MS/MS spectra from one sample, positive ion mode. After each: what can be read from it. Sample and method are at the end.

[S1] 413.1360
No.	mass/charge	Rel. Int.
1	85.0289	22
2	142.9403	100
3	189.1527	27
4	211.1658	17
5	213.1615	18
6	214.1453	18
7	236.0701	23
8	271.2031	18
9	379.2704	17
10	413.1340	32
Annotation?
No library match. Ranked ion formulas (unconfirmed): C16H26N2NaO7S+ (score 0.11, explains 79%). Low-mass fragments fit 85.0289 C4H5O2+. Eluted at 245 s.

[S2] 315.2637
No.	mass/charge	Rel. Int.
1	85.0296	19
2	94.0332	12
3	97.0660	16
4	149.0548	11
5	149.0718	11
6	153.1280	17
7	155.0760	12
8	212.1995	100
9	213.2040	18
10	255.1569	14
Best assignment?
Ion formula C17H35N2O3+; adduct and structure open. A better scan would help confirm this. Eluted at 245 s.
Fragment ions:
- 212.1995: C13H26NO+
- 153.1280: C10H17O+
- 97.0660: C6H9O+
- 85.0296: C4H5O2+
Candidates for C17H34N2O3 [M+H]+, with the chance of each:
- 2-[3-(decanoylamino)propyl-dimethylazaniumyl]acetate, CCCCCCCCCC(=O)NCCC[N+](C)(C)CC(=O)[O-] (0.43)
- something else (0.57)

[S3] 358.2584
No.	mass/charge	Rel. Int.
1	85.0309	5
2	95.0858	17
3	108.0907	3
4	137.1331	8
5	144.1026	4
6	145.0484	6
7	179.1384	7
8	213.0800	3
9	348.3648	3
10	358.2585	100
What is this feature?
Best ion formula, uncertain: C19H36NO5+. Eluted at 247 s.
Fragment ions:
- 358.2585: C19H36NO5+ (precursor)
- 145.0484: C6H9O4+
- 144.1026: C7H14NO2+
- 137.1331: C10H17+
- 95.0858: C7H11+

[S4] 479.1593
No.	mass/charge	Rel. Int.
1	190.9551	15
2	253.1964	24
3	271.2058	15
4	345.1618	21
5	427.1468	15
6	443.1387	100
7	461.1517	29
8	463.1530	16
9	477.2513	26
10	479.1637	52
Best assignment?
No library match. Ranked ion formulas (unconfirmed): C21H27N4O7S+ (score 0.15, explains 77%). Mass differences fit H2O to 461.1517, 2 H2O to 443.1387. Eluted at 251 s.

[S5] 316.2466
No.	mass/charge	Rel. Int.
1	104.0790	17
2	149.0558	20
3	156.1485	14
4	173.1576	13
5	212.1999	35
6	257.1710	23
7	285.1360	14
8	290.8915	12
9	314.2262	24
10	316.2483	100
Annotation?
Best ion formula, uncertain: C17H34NO4+. A better scan would help confirm this. Eluted at 253 s.

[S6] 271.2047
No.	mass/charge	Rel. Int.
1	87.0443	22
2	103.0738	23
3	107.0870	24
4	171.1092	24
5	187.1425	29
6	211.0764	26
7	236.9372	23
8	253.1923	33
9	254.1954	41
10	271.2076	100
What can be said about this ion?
Best ion formula, uncertain: C19H27O+. A better scan would help confirm this. Much of the strong signal is not assigned to this ion. Eluted at 253 s.

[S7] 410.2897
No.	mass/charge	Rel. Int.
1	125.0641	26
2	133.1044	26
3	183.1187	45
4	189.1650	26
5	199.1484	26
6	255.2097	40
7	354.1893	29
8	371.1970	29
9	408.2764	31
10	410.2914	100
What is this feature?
Best ion formula, uncertain: C23H40NO5+. Much of the strong signal is not assigned to this ion. Eluted at 253 s.

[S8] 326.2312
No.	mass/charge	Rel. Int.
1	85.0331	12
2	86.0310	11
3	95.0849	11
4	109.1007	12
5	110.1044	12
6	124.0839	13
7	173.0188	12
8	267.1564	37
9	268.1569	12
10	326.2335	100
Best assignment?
Best ion formula, uncertain: C18H32NO4+. A better scan would help confirm this. Eluted at 250 s.

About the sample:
Organism or sample type: Homo sapiens
Acquired on: maXis
Preparation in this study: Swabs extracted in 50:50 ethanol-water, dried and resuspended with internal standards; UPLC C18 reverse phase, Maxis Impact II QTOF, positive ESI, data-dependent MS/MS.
This injection: time: Week 6; material: skin swab, armpit; clinical group: healthy; method: reverse phase C18, positive ESI, Maxis Impact II
Study: Lululemon clothes study
Accession: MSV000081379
